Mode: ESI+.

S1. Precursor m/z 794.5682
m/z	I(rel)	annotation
60.081	5	C3H10N+
67.055	4	C5H7+
71.074	6
81.070	4
86.097	38	C5H12N+
95.086	3
98.984	4	H4O4P+
125.000	23	C2H6O4P+
146.982	12
184.073	100	C5H15NO4P+
185.077	4
What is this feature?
Best ion formula, uncertain: C45H81NO8P+. It comes off at 9.7 min.

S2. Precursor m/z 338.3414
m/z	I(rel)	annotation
55.055	30	C4H7+
57.071	32	C4H9+
67.055	12	C5H7+
69.070	47	C5H9+
71.086	18	C5H11+
79.055	7	C6H7+
81.070	23	C6H9+
83.086	39	C6H11+
85.102	9	C6H13+
86.060	7	C4H8NO+
93.070	12	C7H9+
95.086	23	C7H11+
97.065	9	C6H9O+
97.102	32	C7H13+
100.076	11	C5H10NO+
107.086	10	C8H11+
109.101	13	C8H13+
111.081	8	C7H11O+
111.117	12	C8H15+
114.092	12	C6H12NO+
121.101	12	C9H13+
123.117	6	C9H15+
125.096	6	C8H13O+
135.117	13	C10H15+
149.133	8	C11H17+ loss of C11H27NO
303.304	19	C22H39+ loss of H2O + NH3
321.314	29
338.341	100	C22H44NO+ precursor
Identity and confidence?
Likely formula C22H43NO ([M+H]+, ion C22H44NO+). Class: Fatty Acyls. It comes off at 9.6 min.

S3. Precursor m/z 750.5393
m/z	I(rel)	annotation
55.055	4	C4H7+
57.034	31	C3H5O+
57.071	97	C4H9+
67.055	15	C5H7+
69.071	3
71.086	67	C5H11+
79.055	11	C6H7+
81.070	11	C6H9+
85.102	49	C6H13+
86.097	11	C5H12N+
91.055	14	C7H7+
93.070	11	C7H9+
95.086	5	C7H11+
98.985	4
99.117	3
105.070	7	C8H9+
107.086	3
117.070	4
119.086	3
125.000	5	C2H6O4P+
184.073	32	C5H15NO4P+
354.278	4	C17H41NO4P+
361.274	8	C23H37O3+
386.277	10
387.290	4	C25H39O3+
609.523	100
626.520	3
633.467	3
What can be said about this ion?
Composition C43H77NO7P+; not identified further. Class: Glycerophospholipids. It comes off at 9.4 min.

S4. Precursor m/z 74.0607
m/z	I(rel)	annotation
56.050	14	C3H6N+ loss of H2O
57.034	2	C3H5O+ loss of NH3
57.071	4
58.066	2
59.074	1
74.061	100	C3H8NO+ precursor
Annotation?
Best ion formula, uncertain: C3H8NO+. It comes off at 9.7 min.
Possible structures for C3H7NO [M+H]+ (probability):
  0.15 2-aminoprop-2-en-1-ol, C=C(N)CO
  0.11 N-Methylacetamide, CNC(C)=O
  0.09 Propanamide, CCC(N)=O
  0.08 3-aminoprop-2-en-1-ol, NC=CCO
  0.07 Aminoacetone, CC(=O)CN
  0.50 not listed

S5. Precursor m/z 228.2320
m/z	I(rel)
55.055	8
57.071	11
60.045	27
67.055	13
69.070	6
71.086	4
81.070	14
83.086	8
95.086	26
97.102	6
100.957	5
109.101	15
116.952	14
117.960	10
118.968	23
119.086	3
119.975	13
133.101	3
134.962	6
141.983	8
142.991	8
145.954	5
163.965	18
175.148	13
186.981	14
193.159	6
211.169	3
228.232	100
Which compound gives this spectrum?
Likely formula C14H29NO ([M+H]+, ion C14H30NO+). It comes off at 9.5 min.

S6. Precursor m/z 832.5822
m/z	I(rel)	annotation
60.082	6	C3H10N+
67.055	6	C5H7+
71.074	10
71.086	3
79.055	3
81.070	5	C6H9+
86.097	57	C5H12N+
91.054	5	C7H7+
93.070	3
95.086	5	C7H11+
98.985	4
104.107	2
105.070	3
125.000	20
146.982	24	C2H5NaO4P+
184.073	100
649.515	25
773.508	11	C43H75NaO8P+ loss of C3H9N
832.582	9	C46H84NNaO8P+ precursor
Which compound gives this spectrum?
Best ion formula, uncertain: C46H84NNaO8P+. Class: Glycerophospholipids. It comes off at 9.5 min.

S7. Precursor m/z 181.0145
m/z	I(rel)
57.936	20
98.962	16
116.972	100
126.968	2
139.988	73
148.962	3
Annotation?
Likely inorganic or metal-containing ion. It comes off at 9.4 min.

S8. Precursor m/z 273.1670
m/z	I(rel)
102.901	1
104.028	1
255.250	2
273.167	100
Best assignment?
Composition C12H26NaO5+; not identified further. Another ion of the same compound would help confirm this. It comes off at 9.4 min.

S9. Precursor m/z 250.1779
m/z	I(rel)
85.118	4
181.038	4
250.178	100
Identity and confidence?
Composition C13H25NNaO2+; not identified further. Another ion of the same compound would help confirm this. It comes off at 9.7 min.

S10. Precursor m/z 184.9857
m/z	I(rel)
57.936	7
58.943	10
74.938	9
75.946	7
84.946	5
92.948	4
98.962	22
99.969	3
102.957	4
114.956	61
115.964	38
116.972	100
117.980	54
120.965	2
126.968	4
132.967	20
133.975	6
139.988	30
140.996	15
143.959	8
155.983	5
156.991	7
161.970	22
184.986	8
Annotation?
Likely inorganic or metal-containing ion. It comes off at 9.7 min.

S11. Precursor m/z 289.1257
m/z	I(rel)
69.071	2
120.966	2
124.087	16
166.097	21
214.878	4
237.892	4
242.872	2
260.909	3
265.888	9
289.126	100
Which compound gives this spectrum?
Fragments with one fitting formula: 166.097 C8H12N3O+, 124.087 C6H10N3+, 69.071 C5H9+. No confident formula. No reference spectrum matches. It comes off at 9.4 min.

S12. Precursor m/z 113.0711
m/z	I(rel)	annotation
54.035	13	C3H4N+ loss of C2H5NO
58.066	3
60.045	2
69.034	8	C4H5O+ loss of CH4N2
70.029	3
70.066	7	C4H8N+ loss of HNCO
83.061	100	C4H7N2+ loss of CH2O
86.061	7	C4H8NO+ loss of HCN
89.002	4
90.001	40
95.061	8	C5H7N2+ loss of H2O
96.008	2
96.081	6
99.006	22
101.012	5
113.071	11	C5H9N2O+ precursor
What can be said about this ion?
Best ion formula, uncertain: C5H9N2O+. It comes off at 9.4 min.

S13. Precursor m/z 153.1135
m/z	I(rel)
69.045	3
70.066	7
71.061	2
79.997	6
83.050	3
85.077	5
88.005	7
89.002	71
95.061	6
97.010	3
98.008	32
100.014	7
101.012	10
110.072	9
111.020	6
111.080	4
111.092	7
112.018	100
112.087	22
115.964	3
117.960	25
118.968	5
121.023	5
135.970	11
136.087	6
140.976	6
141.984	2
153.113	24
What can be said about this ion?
Best ion formula, uncertain: C7H13N4+. Much of the strong signal is not assigned to this ion. It comes off at 9.5 min.

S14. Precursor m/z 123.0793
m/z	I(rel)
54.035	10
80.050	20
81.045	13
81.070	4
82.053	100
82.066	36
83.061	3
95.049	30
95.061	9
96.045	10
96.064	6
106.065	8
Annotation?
Fragments with one fitting formula: 95.061 C5H7N2+, 95.049 C6H7O+, 82.066 C5H8N+, 81.045 C4H5N2+, 80.050 C5H6N+, 54.035 C3H4N+. No confident formula. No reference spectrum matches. It comes off at 9.6 min.

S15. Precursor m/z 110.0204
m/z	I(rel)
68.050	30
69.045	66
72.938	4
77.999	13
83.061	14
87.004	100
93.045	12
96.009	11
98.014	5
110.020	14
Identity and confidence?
No confident formula. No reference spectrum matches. It comes off at 9.4 min.

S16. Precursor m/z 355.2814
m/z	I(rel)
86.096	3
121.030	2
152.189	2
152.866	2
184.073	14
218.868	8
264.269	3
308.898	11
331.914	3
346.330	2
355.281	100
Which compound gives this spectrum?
Likely siloxane background ion. This scan alone may not settle the call. It comes off at 9.5 min.

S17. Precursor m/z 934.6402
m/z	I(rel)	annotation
83.050	24	C5H7O+
107.049	58	C7H7O+ hydroxybenzyl
121.065	3
147.080	11	C10H11O+
149.060	19	C9H9O2+
159.081	6	C11H11O+
163.112	100	C11H15O+
203.143	11	C14H19O+
205.122	7	C13H17O2+
219.174	55	C15H23O+ from *Cc1cc(C(C)(C)C)c(O)c(C(C)(C)C)c1
267.122	4
309.133	4
365.195	3
415.174	36	C23H27O7+
471.237	31	C27H35O7+
527.300	35	C31H43O7+
563.227	8
581.238	20	C32H37O10+
583.363	4
619.289	9
637.300	20	C36H45O10+
639.424	3
675.351	11
693.363	10	C40H53O10+
731.414	11
Identity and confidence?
Likely CC(C)(C)c1cc(CCC(=O)OCC(CO)(COC(=O)CCc2cc(C(C)(C)C)c(O)c(C(C)(C)C)c2)COC(=O)CCc2cc(C(C)(C)C)c(O)c(C(C)(C)C)c2)cc(C(C)(C)C)c1O (C56H84O10, [M+NH4]+). Class: Benzene and substituted derivatives. It comes off at 9.7 min.
Possible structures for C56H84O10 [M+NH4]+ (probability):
  0.75 CC(C)(C)c1cc(CCC(=O)OCC(CO)(COC(=O)CCc2cc(C(C)(C)C)c(O)c(C(C)(C)C)c2)COC(=O)CCc2cc(C(C)(C)C)c(O)c(C(C)(C)C)c2)cc(C(C)(C)C)c1O
  0.25 not listed

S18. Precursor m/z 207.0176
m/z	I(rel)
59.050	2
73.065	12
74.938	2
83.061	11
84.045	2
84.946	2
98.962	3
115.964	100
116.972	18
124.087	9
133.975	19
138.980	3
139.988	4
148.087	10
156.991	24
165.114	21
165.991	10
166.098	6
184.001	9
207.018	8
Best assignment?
Likely inorganic or metal-containing ion. This scan alone may not settle the call. It comes off at 9.6 min.

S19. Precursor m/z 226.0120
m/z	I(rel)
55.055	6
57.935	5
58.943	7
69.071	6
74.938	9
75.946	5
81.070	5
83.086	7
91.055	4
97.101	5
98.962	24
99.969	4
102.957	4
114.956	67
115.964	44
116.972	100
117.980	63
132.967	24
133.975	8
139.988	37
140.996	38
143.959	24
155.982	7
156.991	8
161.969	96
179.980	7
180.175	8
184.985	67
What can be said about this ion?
Likely inorganic or metal-containing ion. It comes off at 9.5 min.

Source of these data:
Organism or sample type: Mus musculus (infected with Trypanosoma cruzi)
Acquired on: Q Exactive
Study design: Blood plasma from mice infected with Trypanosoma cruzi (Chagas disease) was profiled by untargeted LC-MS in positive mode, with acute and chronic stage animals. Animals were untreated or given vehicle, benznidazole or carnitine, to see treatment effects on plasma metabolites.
Latitude and longitude as deposited: 35.19 N, 97.44 W
Method: polar C18, positive mode, Q Exactive
Treatment: vehicle
Health: chronic Chagas disease
Material: blood plasma
Extract: methanol (100%)
Dataset: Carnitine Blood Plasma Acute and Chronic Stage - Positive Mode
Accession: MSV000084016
